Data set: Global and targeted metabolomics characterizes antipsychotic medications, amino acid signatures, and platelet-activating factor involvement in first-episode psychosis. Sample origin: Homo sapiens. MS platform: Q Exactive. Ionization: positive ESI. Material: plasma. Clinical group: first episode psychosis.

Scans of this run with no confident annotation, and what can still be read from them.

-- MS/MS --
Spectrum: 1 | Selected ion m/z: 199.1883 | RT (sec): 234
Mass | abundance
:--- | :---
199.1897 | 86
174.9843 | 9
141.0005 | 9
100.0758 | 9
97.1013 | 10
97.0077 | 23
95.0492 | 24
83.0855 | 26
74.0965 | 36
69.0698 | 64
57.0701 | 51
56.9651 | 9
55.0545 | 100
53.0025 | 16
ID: Fragments with one fitting formula: 74.0965 C4H12N+.

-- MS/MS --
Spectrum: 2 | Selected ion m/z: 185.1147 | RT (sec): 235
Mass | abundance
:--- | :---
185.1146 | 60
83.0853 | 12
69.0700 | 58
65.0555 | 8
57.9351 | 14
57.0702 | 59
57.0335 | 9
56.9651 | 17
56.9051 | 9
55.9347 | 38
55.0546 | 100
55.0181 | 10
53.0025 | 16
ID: Ranked ion formulas (unconfirmed): C8H18NaO3+ 0.10. Fragments with one fitting formula: 57.0702 C4H9+.

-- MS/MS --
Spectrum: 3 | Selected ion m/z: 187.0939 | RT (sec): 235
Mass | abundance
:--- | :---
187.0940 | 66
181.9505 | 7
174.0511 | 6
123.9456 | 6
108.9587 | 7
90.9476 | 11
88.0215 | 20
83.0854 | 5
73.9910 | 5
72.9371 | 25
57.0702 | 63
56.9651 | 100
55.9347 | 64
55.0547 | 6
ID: Fragments with one fitting formula: 57.0702 C4H9+.

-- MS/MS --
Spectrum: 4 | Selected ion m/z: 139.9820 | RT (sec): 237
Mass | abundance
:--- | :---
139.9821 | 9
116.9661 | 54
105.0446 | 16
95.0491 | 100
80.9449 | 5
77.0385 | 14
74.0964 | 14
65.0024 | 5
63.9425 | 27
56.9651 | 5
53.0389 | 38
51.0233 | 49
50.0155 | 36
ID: Unknown.

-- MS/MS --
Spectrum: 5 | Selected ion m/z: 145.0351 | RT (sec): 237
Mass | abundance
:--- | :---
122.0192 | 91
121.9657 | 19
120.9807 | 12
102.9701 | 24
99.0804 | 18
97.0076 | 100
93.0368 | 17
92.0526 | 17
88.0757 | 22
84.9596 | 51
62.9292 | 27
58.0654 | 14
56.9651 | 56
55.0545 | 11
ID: Unassigned.

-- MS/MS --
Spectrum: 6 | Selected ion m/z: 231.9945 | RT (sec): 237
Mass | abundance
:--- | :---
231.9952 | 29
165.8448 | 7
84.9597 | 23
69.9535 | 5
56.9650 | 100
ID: Likely inorganic or metal-containing ion. This scan alone may not settle the call. Confidence 0.78.

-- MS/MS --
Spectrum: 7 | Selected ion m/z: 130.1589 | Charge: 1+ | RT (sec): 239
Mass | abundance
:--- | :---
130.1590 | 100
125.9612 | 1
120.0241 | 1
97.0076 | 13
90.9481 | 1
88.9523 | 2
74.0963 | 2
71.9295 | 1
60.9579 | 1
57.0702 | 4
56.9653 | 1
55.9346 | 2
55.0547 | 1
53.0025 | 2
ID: Ion formula probably C8H20N+. This scan alone may not settle the call.

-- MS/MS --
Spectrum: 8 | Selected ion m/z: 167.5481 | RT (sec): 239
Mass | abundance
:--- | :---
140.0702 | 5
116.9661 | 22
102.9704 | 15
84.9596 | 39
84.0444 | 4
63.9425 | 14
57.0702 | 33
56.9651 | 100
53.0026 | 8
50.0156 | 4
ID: Likely inorganic or metal-containing ion. Confidence 0.80.
